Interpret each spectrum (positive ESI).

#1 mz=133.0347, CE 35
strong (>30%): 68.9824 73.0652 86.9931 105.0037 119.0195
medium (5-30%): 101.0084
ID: Reads as magnesium adduct ion (MgC3H9O4+). Estimated probability 0.97. The spectrum may be mixed. Retention time: 7.9 min.

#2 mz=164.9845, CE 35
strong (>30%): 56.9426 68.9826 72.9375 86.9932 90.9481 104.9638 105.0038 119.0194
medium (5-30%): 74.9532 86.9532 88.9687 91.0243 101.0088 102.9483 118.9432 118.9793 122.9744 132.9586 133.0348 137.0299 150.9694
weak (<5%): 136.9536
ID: Likely inorganic or metal-containing ion. Estimated probability 0.80. Retention time: 7.9 min.

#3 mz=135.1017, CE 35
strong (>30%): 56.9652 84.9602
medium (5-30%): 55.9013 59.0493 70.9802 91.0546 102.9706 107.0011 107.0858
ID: Ion formula probably C6H15O3+. Much of the strong signal is not assigned to this ion. The spectrum may be mixed. Retention time: 7.9 min.

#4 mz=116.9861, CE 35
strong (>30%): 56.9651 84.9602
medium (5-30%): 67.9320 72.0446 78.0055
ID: Likely inorganic or metal-containing ion. Estimated probability 0.80. Retention time: 7.9 min.

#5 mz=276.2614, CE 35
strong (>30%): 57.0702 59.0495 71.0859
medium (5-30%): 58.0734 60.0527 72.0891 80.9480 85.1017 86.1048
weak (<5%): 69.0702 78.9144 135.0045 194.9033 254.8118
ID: Ion C16H35O3+, likely [M+H]+ of C16H34O3; structure open. The selected precursor is its M+1 isotope peak. Estimated probability 0.92. Retention time: 7.9 min.

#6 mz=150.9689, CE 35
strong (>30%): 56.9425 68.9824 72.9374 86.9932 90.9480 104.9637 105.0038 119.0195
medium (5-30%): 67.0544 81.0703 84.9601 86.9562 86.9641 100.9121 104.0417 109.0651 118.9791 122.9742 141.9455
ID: Reads as iron adduct ion (FeC2H7O4+). Estimated probability 0.97. Retention time: 7.9 min.

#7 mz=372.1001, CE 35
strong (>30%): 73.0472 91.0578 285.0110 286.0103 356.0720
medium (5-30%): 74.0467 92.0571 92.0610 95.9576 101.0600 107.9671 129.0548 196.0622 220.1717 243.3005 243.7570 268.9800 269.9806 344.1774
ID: Likely metal adduct ion. A better scan would help confirm this. Estimated probability 0.91. Retention time: 7.9 min.

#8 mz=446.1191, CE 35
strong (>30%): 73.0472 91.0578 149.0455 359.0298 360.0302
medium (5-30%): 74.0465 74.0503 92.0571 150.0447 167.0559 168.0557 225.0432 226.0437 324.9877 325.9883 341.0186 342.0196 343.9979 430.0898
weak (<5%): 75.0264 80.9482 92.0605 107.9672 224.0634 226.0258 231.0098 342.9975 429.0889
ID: Likely siloxane background ion. Estimated probability 0.95. Retention time: 7.9 min.

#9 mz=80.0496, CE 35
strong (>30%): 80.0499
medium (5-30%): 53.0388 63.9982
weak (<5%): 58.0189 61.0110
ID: Mass differences fit HCN to 53.0388. Ion formula probably C5H6N+. Retention time: 7.9 min.

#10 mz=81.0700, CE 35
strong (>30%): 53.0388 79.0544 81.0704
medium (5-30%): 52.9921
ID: Mass differences fit C2H4 to 53.0388. Ion formula C6H9+; adduct and structure open. A better scan would help confirm this. Retention time: 7.9 min.

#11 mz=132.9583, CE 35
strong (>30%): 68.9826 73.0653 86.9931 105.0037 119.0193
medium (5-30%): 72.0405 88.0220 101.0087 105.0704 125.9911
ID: Formula: undetermined. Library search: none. Retention time: 7.9 min.

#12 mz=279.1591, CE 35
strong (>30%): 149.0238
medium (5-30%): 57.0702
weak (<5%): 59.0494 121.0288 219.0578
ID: [M+H]+ of C16H22O4; probably Dibutyl phthalate, CCCCOC(=O)c1ccccc1C(=O)OCCCC or a near isomer. Class: Benzene and substituted derivatives. Estimated probability 0.82. Retention time: 7.9 min.
Structure candidates for C16H22O4 [M+H]+, most likely first: Dibutyl phthalate, CCCCOC(=O)c1ccccc1C(=O)OCCCC (0.82); Diisobutyl phthalate, CC(C)COC(=O)c1ccccc1C(=O)OCC(C)C (0.06); not listed (0.12)

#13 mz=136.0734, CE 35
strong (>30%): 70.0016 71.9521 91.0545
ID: Ion formula C6H11NNaO+; adduct and structure open. Another ion of the same compound would help confirm this. Retention time: 7.9 min.

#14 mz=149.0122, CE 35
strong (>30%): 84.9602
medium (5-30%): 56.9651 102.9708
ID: Reads as calcium adduct ion (CaC3H9O4+). Estimated probability 0.96. Retention time: 7.9 min.

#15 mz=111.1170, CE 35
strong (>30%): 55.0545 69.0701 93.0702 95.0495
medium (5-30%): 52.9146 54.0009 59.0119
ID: Mass differences fit C3H6 to 69.0701, C4H8 to 55.0545. Ion formula C8H15+; adduct and structure open. The spectrum may be mixed. Retention time: 7.9 min.

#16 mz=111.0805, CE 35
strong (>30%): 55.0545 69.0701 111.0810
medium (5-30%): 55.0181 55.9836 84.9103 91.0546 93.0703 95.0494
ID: Mass differences fit H2O to 93.0703, C2H2O to 69.0701, C4H8 to 55.0181. Ion C7H11O+, likely [M+H]+ of C7H10O; structure open. Estimated probability 0.83. The spectrum may be mixed. Retention time: 7.9 min.

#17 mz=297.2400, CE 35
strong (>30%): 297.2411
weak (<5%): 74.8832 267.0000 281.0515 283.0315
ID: Ion formula C16H34NaO3+; adduct and structure open. Another ion of the same compound would help confirm this. Retention time: 7.9 min.

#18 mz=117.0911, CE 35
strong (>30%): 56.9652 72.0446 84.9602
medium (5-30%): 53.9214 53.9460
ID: Ion C6H13O2+, likely [M+H]+ of C6H12O2; structure open. Much of the strong signal is not assigned to this ion. The spectrum may be mixed. Retention time: 7.9 min.

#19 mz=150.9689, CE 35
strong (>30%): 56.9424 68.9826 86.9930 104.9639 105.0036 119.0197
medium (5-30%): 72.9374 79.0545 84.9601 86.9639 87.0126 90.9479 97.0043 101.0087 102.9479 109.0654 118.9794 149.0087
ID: Reads as iron adduct ion (FeC2H7O4+). Estimated probability 0.97. Retention time: 8.0 min.

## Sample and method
Source: Vibrio cholerae
MS platform: Thermo Fusion Orbitrap
Study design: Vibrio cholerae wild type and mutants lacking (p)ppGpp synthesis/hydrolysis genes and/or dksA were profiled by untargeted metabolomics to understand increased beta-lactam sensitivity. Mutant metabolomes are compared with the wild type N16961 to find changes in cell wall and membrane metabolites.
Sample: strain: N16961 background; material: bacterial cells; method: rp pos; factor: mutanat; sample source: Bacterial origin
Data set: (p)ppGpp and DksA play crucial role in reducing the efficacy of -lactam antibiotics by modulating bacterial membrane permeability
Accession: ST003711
